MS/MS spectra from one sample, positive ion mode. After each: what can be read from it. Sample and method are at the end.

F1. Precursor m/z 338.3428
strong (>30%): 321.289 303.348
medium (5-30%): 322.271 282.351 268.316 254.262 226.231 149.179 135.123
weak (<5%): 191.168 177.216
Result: Best ion formula, uncertain: C22H44NO+. This scan alone may not settle the call. Some main peaks are unassigned, so the spectrum may be mixed. It comes off at 47.7 min. CE 35.

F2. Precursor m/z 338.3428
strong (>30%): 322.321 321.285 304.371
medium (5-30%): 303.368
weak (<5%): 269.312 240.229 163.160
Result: Best ion formula, uncertain: C22H44NO+. This scan alone may not settle the call. Some main peaks are unassigned, so the spectrum may be mixed. It comes off at 47.7 min. CE 35.

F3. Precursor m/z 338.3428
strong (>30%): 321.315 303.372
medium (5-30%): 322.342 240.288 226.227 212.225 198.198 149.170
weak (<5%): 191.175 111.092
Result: Best ion formula, uncertain: C22H44NO+. This scan alone may not settle the call. Confidence 0.87. It comes off at 47.7 min. CE 35.
Peaks:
- 321.315 = C22H41O+ (loss of NH3)

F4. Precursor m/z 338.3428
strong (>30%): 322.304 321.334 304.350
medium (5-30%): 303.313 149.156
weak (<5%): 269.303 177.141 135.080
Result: Best ion formula, uncertain: C22H44NO+. This scan alone may not settle the call. Some main peaks are unassigned, so the spectrum may be mixed. It comes off at 47.8 min. CE 35.

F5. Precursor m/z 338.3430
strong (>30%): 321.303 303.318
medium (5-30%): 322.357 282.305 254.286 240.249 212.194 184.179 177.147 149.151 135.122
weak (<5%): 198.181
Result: Best ion formula, uncertain: C22H44NO+. This scan alone may not settle the call. It comes off at 47.8 min. CE 35.

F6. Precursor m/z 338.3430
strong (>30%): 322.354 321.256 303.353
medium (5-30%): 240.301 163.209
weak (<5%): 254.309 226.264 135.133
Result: Best ion formula, uncertain: C22H44NO+. This scan alone may not settle the call. Some main peaks are unassigned, so the spectrum may be mixed. It comes off at 47.8 min. CE 35.

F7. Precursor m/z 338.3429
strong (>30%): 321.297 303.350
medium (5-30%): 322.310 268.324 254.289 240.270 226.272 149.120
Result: Best ion formula, uncertain: C22H44NO+. This scan alone may not settle the call. Some main peaks are unassigned, so the spectrum may be mixed. It comes off at 47.8 min. CE 35.

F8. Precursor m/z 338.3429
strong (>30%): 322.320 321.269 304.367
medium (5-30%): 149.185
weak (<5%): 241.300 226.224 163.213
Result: Best ion formula, uncertain: C22H44NO+. This scan alone may not settle the call. Some main peaks are unassigned, so the spectrum may be mixed. It comes off at 47.8 min. CE 35.

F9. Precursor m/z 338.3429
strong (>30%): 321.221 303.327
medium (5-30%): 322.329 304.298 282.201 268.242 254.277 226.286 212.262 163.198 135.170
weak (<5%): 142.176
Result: Best ion formula, uncertain: C22H44NO+. This scan alone may not settle the call. Some main peaks are unassigned, so the spectrum may be mixed. It comes off at 47.9 min. CE 35.

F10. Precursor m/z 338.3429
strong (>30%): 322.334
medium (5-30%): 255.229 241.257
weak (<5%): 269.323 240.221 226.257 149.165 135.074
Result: Best ion formula, uncertain: C22H44NO+. This scan alone may not settle the call. Some main peaks are unassigned, so the spectrum may be mixed. It comes off at 47.9 min. CE 35.

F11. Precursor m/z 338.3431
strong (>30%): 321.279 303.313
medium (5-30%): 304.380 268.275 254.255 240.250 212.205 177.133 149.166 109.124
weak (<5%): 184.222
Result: Best ion formula, uncertain: C22H44NO+. This scan alone may not settle the call. Some main peaks are unassigned, so the spectrum may be mixed. It comes off at 47.9 min. CE 35.

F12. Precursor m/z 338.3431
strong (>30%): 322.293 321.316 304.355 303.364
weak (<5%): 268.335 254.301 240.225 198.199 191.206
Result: Best ion formula, uncertain: C22H44NO+. This scan alone may not settle the call. Some main peaks are unassigned, so the spectrum may be mixed. It comes off at 47.9 min. CE 35.

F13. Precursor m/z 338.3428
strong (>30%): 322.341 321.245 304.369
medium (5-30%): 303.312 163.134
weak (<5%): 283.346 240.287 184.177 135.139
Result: Best ion formula, uncertain: C22H44NO+. This scan alone may not settle the call. Some main peaks are unassigned, so the spectrum may be mixed. It comes off at 47.9 min. CE 35.

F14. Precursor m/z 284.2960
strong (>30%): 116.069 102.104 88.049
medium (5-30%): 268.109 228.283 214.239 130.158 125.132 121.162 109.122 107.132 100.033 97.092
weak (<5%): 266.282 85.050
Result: Best ion formula, uncertain: C18H38NO+. Some main peaks are unassigned, so the spectrum may be mixed. It comes off at 49.1 min. CE 35.

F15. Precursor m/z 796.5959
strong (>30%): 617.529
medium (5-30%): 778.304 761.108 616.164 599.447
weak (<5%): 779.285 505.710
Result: Best ion formula, uncertain: C45H82NO10+. Confidence 0.57. It comes off at 53.9 min. CE 35.
Peaks:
- 617.529 = C43H69O2+
- 599.447 = C34H63O8+

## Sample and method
Listed for the study as a whole: Physcomitrium patens, blank sample
Instrument: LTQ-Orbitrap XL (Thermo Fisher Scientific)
Sample: strain: Gransden; treatment: 18O treatment; tissue: gametophore; organism: Physcomitrium patens
Title: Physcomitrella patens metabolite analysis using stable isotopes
